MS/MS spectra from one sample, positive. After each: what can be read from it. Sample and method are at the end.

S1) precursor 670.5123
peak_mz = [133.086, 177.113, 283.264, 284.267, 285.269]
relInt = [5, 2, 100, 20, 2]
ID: Likely CCCCCCCCCCCCCCCC(=O)OCCOCCOCCOCCOCCOCCOCCOCCOCCO or a close isomer (C34H68O11, [M+NH4]+). Likely class: Fatty Acyls. (p = 0.71). tR 513 s.
Annotated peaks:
- 133.086: C6H13O3+
- 283.264: C18H35O2+
Ranked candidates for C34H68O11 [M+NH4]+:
- 0.71 CCCCCCCCCCCCCCCC(=O)OCCOCCOCCOCCOCCOCCOCCOCCOCCO
- 0.29 not listed

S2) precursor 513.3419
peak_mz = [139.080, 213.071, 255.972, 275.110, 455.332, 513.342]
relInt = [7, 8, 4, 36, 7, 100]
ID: Likely CCCCCCCCCCCCCCCC(=O)OCCOCCOCCOCCOCC(=O)O or a close isomer (C26H50O8, [M+Na]+). This scan alone may not settle the call. (p = 0.73). tR 519 s.
Ranked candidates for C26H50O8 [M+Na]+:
- 0.73 CCCCCCCCCCCCCCCC(=O)OCCOCCOCCOCCOCC(=O)O
- 0.27 not listed

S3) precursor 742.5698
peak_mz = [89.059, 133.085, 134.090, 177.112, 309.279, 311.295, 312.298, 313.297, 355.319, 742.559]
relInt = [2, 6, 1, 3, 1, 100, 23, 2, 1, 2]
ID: [M+NH4]+ of C38H76O12; a weak lead is CCCCCCCCCCCCCCCCCC(=O)OCCOCCOCCOCCOCCOCCOCCOCCOCCOCCO or something close to it. Likely class: Fatty Acyls. (p = 0.69). tR 555 s.
Annotated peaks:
- 133.085: C6H13O3+
- 311.295: C20H39O2+
- 742.559: precursor
Ranked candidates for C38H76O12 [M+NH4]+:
- 0.69 CCCCCCCCCCCCCCCCCC(=O)OCCOCCOCCOCCOCCOCCOCCOCCOCCOCCO
- 0.31 not listed

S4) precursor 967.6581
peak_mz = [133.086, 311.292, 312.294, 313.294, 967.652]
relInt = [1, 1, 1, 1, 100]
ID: Best ion formula, uncertain: C48H96NaO17+. Another ion of the same compound would help confirm this. tR 544 s.

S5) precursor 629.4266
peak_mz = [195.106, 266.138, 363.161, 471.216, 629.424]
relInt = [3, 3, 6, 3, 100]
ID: [M+Na]+ of C32H62O10; a weak lead is polysorbate 60, CCCCCCCCCCCCCCCCCC(=O)OCCOCC(OCCO)C1OCC(OCCO)C1OCCO or something close to it. (p = 0.53). tR 556 s.
Ranked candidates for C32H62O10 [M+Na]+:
- 0.53 polysorbate 60, CCCCCCCCCCCCCCCCCC(=O)OCCOCC(OCCO)C1OCC(OCCO)C1OCCO
- 0.47 not listed

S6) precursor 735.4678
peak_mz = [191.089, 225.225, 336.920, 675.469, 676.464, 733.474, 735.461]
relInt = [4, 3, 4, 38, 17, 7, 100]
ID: Ion formula C36H72KO12+; adduct and structure open. Another ion of the same compound would help confirm this. tR 512 s.

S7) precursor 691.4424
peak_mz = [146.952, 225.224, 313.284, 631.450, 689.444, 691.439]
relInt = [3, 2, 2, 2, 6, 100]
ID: Ion formula C34H68KO11+; adduct and structure open. Another ion of the same compound would help confirm this. tR 513 s.

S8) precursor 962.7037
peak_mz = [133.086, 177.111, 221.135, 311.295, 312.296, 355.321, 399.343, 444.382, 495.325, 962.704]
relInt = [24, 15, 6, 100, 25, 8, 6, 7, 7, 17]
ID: Likely formula C48H96O17 ([M+NH4]+, ion C48H100NO17+). (p = 0.82). tR 544 s.
Annotated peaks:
- 133.086: C6H13O3+
- 177.111: C8H17O4+
- 221.135: C17H17+
- 311.295: C20H39O2+
- 355.321: C22H43O3+
- 399.343: C24H47O4+
- 444.382: C29H50NO2+
- 495.325: C35H43O2+
- 962.704: precursor
Ranked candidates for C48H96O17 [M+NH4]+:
- 0.16 CCCCCCCCCCCCCCCCCC(=O)OCCOCCOCCOCCOCCOCCOCCOCCOCCOCCOCCOCCOCCOCCOCCO (in silico)
- 0.84 not listed

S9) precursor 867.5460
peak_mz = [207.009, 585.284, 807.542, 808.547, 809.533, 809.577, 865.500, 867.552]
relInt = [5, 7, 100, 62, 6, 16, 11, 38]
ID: Best ion formula, uncertain: C42H84KO15+. Another ion of the same compound would help confirm this. tR 505 s.

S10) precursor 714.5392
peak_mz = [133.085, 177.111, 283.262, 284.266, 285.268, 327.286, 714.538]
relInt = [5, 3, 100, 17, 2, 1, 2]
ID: Likely CCCCCCCCCCCCCCCC(=O)OCCOCCOCCOCCOCCOCCOCCOCCOCCOCCO or a close isomer (C36H72O12, [M+NH4]+). (p = 0.74). tR 510 s.
Annotated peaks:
- 133.085: C6H13O3+
- 283.262: C18H35O2+
- 714.538: precursor
Ranked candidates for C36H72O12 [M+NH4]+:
- 0.74 CCCCCCCCCCCCCCCC(=O)OCCOCCOCCOCCOCCOCCOCCOCCOCCOCCO
- 0.26 not listed

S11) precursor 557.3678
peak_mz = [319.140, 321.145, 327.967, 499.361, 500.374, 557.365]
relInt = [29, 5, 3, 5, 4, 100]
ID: [M+Na]+ of C28H54O9; a weak lead is CCCCCCCCCCCCCCCC(=O)OCCOCCOCCOCCOCCOCC(=O)O or something close to it. This scan alone may not settle the call. (p = 0.69). tR 518 s.
Ranked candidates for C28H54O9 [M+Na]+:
- 0.69 CCCCCCCCCCCCCCCC(=O)OCCOCCOCCOCCOCCOCC(=O)O
- 0.31 not listed

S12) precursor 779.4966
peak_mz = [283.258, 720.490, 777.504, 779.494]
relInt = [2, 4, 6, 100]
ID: Best ion formula, uncertain: C38H76KO13+. Another ion of the same compound would help confirm this. tR 508 s.

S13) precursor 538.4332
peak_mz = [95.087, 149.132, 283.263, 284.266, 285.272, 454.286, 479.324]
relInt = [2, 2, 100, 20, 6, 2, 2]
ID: Likely CCCCCCCCCCCCCCCC(=O)OCCOCCOCCOCCOCCOCCO or a close isomer (C28H56O8, [M+NH4]+). Likely class: Fatty Acyls. (p = 0.71). tR 522 s.
Annotated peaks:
- 283.263: C18H35O2+
Ranked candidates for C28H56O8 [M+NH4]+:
- 0.71 CCCCCCCCCCCCCCCC(=O)OCCOCCOCCOCCOCCOCCO
- 0.29 not listed

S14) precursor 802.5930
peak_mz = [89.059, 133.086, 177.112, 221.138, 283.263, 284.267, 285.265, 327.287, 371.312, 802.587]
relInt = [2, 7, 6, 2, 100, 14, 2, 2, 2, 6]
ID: Likely CCCCCCCCCCCCCCCC(=O)OCCOCCOCCOCCOCCOCCOCCOCCOCCOCCOCCOCCO or a close isomer (C40H80O14, [M+NH4]+). Likely class: Fatty Acyls. (p = 0.72). tR 505 s.
Annotated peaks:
- 133.086: C6H13O3+
- 177.112: C8H17O4+
- 283.263: C18H35O2+
- 802.587: precursor
Ranked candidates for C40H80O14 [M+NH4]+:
- 0.72 CCCCCCCCCCCCCCCC(=O)OCCOCCOCCOCCOCCOCCOCCOCCOCCOCCOCCOCCO
- 0.28 not listed

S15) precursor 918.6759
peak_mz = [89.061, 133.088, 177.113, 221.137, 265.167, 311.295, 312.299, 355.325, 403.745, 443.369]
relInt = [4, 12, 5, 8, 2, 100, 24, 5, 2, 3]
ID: [M+NH4]+ of C46H92O16; a weak lead is CCCCCCCCCCCCCCCCCC(=O)OCCOCCOCCOCCOCCOCCOCCOCCOCCOCCOCCOCCOCCOCCO or something close to it. (p = 0.67). tR 547 s.
Annotated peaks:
- 89.061: C4H9O2+
- 177.113: C8H17O4+
- 221.137: C10H21O5+
- 311.295: C20H39O2+
Ranked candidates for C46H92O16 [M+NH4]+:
- 0.67 CCCCCCCCCCCCCCCCCC(=O)OCCOCCOCCOCCOCCOCCOCCOCCOCCOCCOCCOCCOCCOCCO
- 0.33 not listed

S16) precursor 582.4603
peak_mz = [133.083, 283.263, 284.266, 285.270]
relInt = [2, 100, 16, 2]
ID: Likely CCCCCCCCCCCCCCCC(=O)OCCOCCOCCOCCOCCOCCOCCO or a close isomer (C30H60O9, [M+NH4]+). Likely class: Fatty Acyls. (p = 0.75). tR 519 s.
Annotated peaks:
- 283.263: C18H35O2+
Ranked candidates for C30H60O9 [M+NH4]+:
- 0.75 CCCCCCCCCCCCCCCC(=O)OCCOCCOCCOCCOCCOCCOCCO
- 0.25 not listed

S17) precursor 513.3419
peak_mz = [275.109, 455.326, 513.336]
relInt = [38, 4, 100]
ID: Likely CCCCCCCCCCCCCCCC(=O)OCCOCCOCCOCCOCC(=O)O or a close isomer (C26H50O8, [M+Na]+). Likely class: Carboxylic acids and derivatives. (p = 0.78). tR 518 s.
Ranked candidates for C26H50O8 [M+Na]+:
- 0.78 CCCCCCCCCCCCCCCC(=O)OCCOCCOCCOCCOCC(=O)O
- 0.22 not listed

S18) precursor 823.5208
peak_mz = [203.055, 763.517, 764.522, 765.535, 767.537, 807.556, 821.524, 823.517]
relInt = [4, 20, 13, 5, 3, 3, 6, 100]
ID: Ion formula C40H80KO14+; adduct and structure open. Another ion of the same compound would help confirm this. tR 506 s.

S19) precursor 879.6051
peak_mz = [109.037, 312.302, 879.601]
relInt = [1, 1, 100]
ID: Likely formula C44H88O15 ([M+Na]+, ion C44H88NaO15+). Another ion of the same compound would help confirm this. (p = 0.82). tR 547 s.

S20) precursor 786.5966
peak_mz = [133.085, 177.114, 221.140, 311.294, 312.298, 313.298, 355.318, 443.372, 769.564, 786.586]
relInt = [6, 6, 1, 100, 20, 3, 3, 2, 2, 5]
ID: [M+NH4]+ of C40H80O13; a weak lead is CCCCCCCCCCCCCCCCCC(=O)OCCOCCOCCOCCOCCOCCOCCOCCOCCOCCOCCO or something close to it. Likely class: Fatty Acyls. (p = 0.67). tR 554 s.
Annotated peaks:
- 133.085: C6H13O3+
- 177.114: C8H17O4+
- 311.294: C20H39O2+
- 786.586: precursor
Ranked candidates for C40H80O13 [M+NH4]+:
- 0.67 CCCCCCCCCCCCCCCCCC(=O)OCCOCCOCCOCCOCCOCCOCCOCCOCCOCCOCCO
- 0.33 not listed

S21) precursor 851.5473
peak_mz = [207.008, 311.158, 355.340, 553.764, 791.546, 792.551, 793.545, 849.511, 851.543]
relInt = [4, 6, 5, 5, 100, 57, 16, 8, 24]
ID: Best ion formula, uncertain: C42H84KO14+. Another ion of the same compound would help confirm this. tR 553 s.

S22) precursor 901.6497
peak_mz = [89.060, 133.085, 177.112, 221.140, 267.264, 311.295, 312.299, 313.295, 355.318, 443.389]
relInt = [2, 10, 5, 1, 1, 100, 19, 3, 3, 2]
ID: Best ion formula, uncertain: C46H93O16+. (p = 0.62). tR 547 s.
Annotated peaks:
- 133.085: C6H13O3+
- 177.112: C8H17O4+
- 311.295: C20H39O2+
Ranked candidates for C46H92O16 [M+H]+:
- 0.49 CCCCCCCCCCCCCCCCCC(=O)OCCOCCOCCOCCOCCOCCOCCOCCOCCOCCOCCOCCOCCOCCO
- 0.51 not listed

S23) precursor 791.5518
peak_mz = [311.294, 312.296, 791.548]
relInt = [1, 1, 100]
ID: Ion formula C40H80NaO13+; adduct and structure open. Another ion of the same compound would help confirm this. tR 551 s.

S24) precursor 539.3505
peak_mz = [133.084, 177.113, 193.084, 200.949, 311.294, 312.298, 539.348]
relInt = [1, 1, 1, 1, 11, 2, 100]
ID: Not annotated. tR 540 s.

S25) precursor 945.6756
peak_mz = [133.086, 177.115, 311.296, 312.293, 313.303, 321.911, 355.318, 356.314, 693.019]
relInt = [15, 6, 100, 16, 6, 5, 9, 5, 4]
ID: Likely formula C48H96O17 ([M+H]+, ion C48H97O17+). (p = 0.77). tR 546 s.
Annotated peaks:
- 133.086: C6H13O3+
- 311.296: C20H39O2+
- 355.318: C22H43O3+
Ranked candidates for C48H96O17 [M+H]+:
- 0.19 CCCCCCCCCCCCCCCCCC(=O)OCCOCCOCCOCCOCCOCCOCCOCCOCCOCCOCCOCCOCCOCCOCCO (in silico)
- 0.81 not listed

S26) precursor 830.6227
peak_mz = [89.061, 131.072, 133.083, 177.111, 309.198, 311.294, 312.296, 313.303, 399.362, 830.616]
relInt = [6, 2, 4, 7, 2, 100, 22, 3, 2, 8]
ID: Likely CCCCCCCCCCCCCCCCCC(=O)OCCOCCOCCOCCOCCOCCOCCOCCOCCOCCOCCOCCO or a close isomer (C42H84O14, [M+NH4]+). Likely class: Fatty Acyls. (p = 0.72). tR 550 s.
Annotated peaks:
- 89.061: C4H9O2+
- 177.111: C8H17O4+
- 311.294: C20H39O2+
- 830.616: precursor
Ranked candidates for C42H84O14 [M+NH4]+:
- 0.72 CCCCCCCCCCCCCCCCCC(=O)OCCOCCOCCOCCOCCOCCOCCOCCOCCOCCOCCOCCO
- 0.28 not listed

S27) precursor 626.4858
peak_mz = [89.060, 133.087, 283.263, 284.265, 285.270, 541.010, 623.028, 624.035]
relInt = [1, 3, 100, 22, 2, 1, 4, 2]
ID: [M+NH4]+ of C32H64O10; a weak lead is CCCCCCCCCCCCCCCC(=O)OCCOCCOCCOCCOCCOCCOCCOCCO or something close to it. (p = 0.70). tR 516 s.
Annotated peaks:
- 283.263: C18H35O2+
Ranked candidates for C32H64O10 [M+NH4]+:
- 0.70 CCCCCCCCCCCCCCCC(=O)OCCOCCOCCOCCOCCOCCOCCOCCO
- 0.30 not listed

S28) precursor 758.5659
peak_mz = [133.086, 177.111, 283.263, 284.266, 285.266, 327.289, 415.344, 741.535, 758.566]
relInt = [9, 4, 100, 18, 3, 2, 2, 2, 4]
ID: Likely CCCCCCCCCCCCCCCC(=O)OCCOCCOCCOCCOCCOCCOCCOCCOCCOCCOCCO or a close isomer (C38H76O13, [M+NH4]+). Likely class: Fatty Acyls. (p = 0.72). tR 508 s.
Annotated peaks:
- 133.086: C6H13O3+
- 177.111: C8H17O4+
- 283.263: C18H35O2+
- 758.566: precursor
Ranked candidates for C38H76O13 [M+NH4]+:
- 0.72 CCCCCCCCCCCCCCCC(=O)OCCOCCOCCOCCOCCOCCOCCOCCOCCOCCOCCO
- 0.28 not listed

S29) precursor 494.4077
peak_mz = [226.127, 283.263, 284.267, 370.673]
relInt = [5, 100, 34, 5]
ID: Ion formula C26H56NO7+; adduct and structure open. This scan alone may not settle the call. Much of the strong signal is not assigned to this ion. tR 523 s.

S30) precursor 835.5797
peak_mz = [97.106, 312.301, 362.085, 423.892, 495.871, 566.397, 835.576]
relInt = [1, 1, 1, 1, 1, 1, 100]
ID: Ion formula C42H84NaO14+; adduct and structure open. Another ion of the same compound would help confirm this. tR 548 s.

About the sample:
Mass spectrometer: maXis
Time: 0 h
Treatment: Glycocholic acid
Setting: bioreactor
Study: Bile Acid Bioreactor Samples
